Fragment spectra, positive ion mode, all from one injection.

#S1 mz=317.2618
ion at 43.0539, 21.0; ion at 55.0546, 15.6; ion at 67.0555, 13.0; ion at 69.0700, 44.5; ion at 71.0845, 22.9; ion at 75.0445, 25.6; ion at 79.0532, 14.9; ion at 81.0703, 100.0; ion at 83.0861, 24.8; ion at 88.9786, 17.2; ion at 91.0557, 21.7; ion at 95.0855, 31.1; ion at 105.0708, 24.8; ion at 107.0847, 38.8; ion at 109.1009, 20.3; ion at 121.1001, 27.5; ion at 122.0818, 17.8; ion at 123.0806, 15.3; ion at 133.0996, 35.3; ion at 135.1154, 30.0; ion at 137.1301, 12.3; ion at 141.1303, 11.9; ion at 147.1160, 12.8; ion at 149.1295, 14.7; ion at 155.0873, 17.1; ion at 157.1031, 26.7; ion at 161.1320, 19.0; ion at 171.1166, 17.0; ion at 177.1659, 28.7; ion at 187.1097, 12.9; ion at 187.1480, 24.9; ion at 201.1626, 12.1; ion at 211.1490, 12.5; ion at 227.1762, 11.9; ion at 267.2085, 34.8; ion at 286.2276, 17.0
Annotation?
Fragments with one fitting formula: 109.1009 C8H13+, 105.0708 C8H9+, 95.0855 C7H11+, 83.0861 C6H11+, 81.0703 C6H9+, 75.0445 C3H7O2+, 71.0845 C5H11+, 69.0700 C5H9+, 55.0546 C4H7+, 43.0539 C3H7+. Ranked ion formulas (unconfirmed): C17H37N2OS+ (score 0.08, explains 62%).

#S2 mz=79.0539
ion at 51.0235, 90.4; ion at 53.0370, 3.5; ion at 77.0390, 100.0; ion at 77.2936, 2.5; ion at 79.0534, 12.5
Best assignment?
Tentative composition C6H7+.

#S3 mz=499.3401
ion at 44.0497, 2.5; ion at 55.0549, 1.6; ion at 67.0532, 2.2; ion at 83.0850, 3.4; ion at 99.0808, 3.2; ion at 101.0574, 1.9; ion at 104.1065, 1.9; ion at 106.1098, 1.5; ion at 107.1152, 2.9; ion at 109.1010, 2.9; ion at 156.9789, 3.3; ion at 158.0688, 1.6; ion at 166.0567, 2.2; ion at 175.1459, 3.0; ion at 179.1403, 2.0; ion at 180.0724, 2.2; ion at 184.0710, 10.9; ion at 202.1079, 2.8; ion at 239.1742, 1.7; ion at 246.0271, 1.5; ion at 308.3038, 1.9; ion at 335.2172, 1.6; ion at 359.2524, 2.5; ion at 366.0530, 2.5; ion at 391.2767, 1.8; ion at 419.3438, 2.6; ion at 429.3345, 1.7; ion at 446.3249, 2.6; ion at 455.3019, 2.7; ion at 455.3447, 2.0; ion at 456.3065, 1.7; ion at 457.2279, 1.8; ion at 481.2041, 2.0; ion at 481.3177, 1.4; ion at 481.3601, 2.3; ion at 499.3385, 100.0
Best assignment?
Fragments with one fitting formula: 109.1010 C8H13+, 104.1065 C5H14NO+, 83.0850 C6H11+, 55.0549 C4H7+, 44.0497 C2H6N+. Possible markers: 104.1065 (choline).

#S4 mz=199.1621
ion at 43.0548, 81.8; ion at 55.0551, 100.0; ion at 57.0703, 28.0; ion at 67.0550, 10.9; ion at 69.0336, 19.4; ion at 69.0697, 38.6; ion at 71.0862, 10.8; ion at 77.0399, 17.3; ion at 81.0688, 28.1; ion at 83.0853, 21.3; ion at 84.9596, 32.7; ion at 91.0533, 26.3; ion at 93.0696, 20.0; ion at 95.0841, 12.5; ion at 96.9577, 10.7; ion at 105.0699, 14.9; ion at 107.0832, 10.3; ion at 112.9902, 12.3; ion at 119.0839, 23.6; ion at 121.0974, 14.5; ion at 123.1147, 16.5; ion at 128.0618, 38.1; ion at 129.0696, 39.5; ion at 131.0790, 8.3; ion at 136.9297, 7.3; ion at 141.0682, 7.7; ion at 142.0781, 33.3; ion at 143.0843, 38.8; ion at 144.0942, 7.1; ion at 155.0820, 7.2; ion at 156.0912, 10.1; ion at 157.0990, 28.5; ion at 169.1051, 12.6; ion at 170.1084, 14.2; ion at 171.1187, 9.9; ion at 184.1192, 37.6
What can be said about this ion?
Unknown.

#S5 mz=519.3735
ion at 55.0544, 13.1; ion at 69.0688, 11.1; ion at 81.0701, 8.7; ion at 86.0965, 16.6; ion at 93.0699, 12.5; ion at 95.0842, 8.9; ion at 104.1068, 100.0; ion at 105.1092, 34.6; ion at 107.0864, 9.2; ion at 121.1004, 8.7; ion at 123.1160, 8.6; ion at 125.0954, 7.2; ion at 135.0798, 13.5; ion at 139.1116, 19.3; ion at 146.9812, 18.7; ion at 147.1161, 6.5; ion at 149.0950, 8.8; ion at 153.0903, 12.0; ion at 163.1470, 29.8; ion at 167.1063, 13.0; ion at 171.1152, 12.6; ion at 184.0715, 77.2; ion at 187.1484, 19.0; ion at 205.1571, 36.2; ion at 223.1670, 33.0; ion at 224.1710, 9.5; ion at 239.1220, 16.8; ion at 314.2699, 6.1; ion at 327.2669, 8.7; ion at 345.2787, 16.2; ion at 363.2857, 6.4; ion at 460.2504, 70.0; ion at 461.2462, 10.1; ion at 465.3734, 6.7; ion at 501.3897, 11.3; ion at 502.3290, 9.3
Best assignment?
Fragments with one fitting formula: 147.1161 C11H15+, 107.0864 C8H11+, 104.1068 C5H14NO+, 93.0699 C7H9+, 86.0965 C5H12N+, 81.0701 C6H9+, 69.0688 C5H9+, 55.0544 C4H7+. Possible markers: 104.1068 (choline).

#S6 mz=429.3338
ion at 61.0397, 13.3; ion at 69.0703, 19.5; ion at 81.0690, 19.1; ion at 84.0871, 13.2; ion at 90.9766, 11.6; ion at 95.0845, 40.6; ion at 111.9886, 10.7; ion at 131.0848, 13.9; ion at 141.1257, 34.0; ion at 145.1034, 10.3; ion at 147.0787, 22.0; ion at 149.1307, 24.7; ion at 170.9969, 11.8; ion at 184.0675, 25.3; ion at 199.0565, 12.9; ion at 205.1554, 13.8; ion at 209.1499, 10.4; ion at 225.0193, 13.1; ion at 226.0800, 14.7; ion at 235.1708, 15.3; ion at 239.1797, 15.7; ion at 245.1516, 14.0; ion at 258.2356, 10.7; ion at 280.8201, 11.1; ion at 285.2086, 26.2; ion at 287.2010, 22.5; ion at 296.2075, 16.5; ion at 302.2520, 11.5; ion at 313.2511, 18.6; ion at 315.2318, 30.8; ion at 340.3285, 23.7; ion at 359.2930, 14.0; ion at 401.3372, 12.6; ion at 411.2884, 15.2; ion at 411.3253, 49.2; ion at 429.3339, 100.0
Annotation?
Neutral losses: CO to 401.3372. Fragments with one fitting formula: 131.0848 C10H11+, 69.0703 C5H9+.

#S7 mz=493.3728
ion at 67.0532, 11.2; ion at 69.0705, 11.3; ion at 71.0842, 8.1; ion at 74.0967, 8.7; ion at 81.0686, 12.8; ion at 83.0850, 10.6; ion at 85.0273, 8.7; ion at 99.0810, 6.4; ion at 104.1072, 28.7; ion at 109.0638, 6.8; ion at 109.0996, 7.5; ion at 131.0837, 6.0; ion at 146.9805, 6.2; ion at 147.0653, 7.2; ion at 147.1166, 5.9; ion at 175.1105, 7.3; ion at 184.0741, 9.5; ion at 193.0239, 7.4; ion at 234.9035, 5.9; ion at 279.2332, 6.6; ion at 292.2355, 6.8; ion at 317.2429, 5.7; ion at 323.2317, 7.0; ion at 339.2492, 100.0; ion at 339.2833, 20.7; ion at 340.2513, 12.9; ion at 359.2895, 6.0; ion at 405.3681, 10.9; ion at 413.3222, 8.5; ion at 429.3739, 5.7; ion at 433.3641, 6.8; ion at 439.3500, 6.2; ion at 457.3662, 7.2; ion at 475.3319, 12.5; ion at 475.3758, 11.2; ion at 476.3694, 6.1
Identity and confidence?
Fragments with one fitting formula: 147.1166 C11H15+, 104.1072 C5H14NO+, 99.0810 C6H11O+, 83.0850 C6H11+, 74.0967 C4H12N+, 69.0705 C5H9+. Possible markers: 104.1072 (choline).

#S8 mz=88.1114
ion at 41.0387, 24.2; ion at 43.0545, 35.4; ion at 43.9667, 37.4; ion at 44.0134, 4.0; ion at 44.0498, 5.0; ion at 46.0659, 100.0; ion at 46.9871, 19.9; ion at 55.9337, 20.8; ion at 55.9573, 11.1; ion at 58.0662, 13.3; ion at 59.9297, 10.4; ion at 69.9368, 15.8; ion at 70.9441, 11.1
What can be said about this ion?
Likely formula C5H13N ([M+H]+, ion C5H14N+). Confidence 0.83.
Peak formulas, by exact mass: 41.0387 = C3H5+ (C2H9N lost); 43.0545 = C3H7+ (C2H7N lost); 44.0498 = C2H6N+ (C3H8 lost); 46.0659 = C2H8N+ (C3H6 lost); 58.0662 = C3H8N+ (C2H6 lost)

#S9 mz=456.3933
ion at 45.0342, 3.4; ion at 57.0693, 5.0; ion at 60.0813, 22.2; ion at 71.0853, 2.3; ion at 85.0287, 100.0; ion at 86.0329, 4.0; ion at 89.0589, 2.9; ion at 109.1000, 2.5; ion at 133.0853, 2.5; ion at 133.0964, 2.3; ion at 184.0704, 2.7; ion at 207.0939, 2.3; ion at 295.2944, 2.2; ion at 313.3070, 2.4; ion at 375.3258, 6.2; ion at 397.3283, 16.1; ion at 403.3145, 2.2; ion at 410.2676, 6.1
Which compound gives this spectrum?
Fragments with one fitting formula: 85.0287 C4H5O2+, 60.0813 C3H10N+, 57.0693 C4H9+. Possible markers: 85.0287 (the acylcarnitine marker).

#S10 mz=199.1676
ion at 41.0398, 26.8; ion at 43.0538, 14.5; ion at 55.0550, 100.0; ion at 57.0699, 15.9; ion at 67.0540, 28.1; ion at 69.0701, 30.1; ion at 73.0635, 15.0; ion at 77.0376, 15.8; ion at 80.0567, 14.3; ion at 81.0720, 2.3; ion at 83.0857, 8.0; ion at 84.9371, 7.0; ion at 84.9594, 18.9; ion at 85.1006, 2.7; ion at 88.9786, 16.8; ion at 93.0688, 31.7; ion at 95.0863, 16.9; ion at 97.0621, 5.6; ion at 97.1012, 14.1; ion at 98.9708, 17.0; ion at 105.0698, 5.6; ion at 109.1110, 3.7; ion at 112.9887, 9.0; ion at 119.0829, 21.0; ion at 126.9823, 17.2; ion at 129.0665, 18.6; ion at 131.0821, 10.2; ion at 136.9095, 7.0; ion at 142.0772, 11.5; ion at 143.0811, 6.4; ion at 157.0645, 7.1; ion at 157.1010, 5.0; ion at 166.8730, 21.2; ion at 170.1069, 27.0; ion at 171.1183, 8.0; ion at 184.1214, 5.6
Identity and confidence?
Fragments with one fitting formula: 97.1012 C7H13+, 83.0857 C6H11+, 69.0701 C5H9+, 67.0540 C5H7+, 57.0699 C4H9+, 43.0538 C3H7+.

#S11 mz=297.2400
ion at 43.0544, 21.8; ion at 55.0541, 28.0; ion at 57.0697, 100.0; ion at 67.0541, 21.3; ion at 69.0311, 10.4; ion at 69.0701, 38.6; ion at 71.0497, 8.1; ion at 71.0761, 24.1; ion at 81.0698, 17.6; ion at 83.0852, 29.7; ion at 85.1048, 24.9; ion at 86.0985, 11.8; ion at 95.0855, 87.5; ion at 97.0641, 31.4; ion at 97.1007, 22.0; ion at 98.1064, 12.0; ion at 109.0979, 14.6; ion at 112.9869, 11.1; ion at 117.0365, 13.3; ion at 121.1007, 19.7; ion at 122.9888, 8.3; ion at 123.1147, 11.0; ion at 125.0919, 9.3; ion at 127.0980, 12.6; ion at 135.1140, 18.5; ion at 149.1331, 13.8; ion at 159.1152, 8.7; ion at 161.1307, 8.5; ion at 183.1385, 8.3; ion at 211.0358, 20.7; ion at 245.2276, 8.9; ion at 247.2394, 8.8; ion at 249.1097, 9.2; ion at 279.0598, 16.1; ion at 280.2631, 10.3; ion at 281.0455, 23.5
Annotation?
Fragments with one fitting formula: 121.1007 C9H13+, 97.1007 C7H13+, 95.0855 C7H11+, 83.0852 C6H11+, 81.0698 C6H9+, 71.0497 C4H7O+, 69.0701 C5H9+, 67.0541 C5H7+, 57.0697 C4H9+, 55.0541 C4H7+, 43.0544 C3H7+.

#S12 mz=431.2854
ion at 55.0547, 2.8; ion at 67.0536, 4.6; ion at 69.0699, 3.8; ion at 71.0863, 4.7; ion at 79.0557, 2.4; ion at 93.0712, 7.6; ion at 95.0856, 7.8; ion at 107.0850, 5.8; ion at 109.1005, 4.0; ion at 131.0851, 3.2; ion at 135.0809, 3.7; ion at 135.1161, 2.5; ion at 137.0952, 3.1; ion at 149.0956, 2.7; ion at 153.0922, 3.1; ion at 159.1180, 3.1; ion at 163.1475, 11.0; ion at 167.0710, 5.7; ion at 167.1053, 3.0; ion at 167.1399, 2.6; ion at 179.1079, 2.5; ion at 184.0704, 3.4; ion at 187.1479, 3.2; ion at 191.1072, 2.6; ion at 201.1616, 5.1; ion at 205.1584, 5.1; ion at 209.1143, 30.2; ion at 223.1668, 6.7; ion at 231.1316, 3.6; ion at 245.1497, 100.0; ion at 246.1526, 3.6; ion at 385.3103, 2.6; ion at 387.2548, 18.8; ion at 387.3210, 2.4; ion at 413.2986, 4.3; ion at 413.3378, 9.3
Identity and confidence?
Fragments with one fitting formula: 163.1475 C12H19+, 107.0850 C8H11+, 95.0856 C7H11+.

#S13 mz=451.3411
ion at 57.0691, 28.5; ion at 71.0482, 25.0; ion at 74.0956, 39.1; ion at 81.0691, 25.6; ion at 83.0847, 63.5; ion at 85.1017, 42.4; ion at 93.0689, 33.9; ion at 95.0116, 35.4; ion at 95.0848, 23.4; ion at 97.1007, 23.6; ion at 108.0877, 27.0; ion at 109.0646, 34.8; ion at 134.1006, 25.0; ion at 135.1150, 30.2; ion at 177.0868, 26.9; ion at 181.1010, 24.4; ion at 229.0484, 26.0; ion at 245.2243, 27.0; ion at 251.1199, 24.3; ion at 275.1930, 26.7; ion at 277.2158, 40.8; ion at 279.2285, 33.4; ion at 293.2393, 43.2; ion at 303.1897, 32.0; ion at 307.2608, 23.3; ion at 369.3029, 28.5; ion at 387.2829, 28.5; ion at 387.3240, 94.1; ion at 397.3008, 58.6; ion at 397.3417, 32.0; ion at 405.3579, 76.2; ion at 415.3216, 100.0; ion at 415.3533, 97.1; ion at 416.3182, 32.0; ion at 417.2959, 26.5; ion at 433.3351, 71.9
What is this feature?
Tentative composition C27H47O5+.

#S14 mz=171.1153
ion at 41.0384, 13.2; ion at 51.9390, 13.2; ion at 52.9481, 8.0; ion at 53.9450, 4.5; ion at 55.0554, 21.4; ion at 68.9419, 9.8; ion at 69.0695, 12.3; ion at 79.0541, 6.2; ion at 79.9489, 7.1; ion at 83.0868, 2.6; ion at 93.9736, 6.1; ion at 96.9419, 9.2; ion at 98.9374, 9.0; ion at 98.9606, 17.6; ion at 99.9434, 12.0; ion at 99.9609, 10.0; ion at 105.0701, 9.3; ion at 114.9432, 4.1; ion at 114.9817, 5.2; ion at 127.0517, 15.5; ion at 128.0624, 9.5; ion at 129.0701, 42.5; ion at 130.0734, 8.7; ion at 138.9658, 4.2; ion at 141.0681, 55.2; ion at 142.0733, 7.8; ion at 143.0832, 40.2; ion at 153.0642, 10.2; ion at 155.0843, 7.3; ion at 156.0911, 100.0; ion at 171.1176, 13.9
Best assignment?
Neutral losses: C2H4 to 143.0832. Fragments with one fitting formula: 129.0701 C10H9+, 105.0701 C8H9+, 79.0541 C6H7+, 69.0695 C5H9+, 41.0384 C3H5+.

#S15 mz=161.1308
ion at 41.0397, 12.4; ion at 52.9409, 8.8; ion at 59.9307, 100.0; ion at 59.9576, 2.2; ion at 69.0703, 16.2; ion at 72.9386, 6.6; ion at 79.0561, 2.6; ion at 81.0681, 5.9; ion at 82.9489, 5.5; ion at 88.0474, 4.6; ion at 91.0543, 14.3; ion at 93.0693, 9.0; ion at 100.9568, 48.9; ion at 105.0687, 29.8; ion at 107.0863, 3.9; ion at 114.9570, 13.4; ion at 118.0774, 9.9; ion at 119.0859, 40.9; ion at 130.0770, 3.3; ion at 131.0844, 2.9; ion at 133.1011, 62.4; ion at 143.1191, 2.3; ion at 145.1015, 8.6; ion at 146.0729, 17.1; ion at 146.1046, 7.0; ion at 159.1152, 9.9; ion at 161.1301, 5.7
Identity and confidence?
Neutral losses: C4H8 to 105.0687. Fragments with one fitting formula: 145.1015 C11H13+, 133.1011 C10H13+, 93.0693 C7H9+, 91.0543 C7H7+, 69.0703 C5H9+, 41.0397 C3H5+.

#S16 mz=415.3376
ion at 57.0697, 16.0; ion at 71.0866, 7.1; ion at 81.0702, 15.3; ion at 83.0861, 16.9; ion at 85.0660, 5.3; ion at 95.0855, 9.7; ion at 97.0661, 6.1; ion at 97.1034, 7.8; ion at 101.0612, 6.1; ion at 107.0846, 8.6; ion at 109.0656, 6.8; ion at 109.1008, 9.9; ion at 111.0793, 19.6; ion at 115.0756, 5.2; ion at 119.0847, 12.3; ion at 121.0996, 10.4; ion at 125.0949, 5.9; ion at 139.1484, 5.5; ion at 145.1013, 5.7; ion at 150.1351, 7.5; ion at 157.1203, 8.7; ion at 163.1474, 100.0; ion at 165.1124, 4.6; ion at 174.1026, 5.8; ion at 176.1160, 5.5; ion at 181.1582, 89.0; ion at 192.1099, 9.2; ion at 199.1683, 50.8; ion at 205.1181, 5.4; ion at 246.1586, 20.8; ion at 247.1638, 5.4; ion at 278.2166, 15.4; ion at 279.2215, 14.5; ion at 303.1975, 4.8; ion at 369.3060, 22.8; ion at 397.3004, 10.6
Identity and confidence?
Fragments with one fitting formula: 163.1474 C12H19+, 145.1013 C11H13+, 139.1484 C10H19+, 109.1008 C8H13+, 109.0656 C7H9O+, 95.0855 C7H11+, 83.0861 C6H11+, 81.0702 C6H9+, 71.0866 C5H11+, 57.0697 C4H9+.

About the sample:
Species: Homo sapiens
Instrument: 6545 Q-TOF LC/MS
Dataset: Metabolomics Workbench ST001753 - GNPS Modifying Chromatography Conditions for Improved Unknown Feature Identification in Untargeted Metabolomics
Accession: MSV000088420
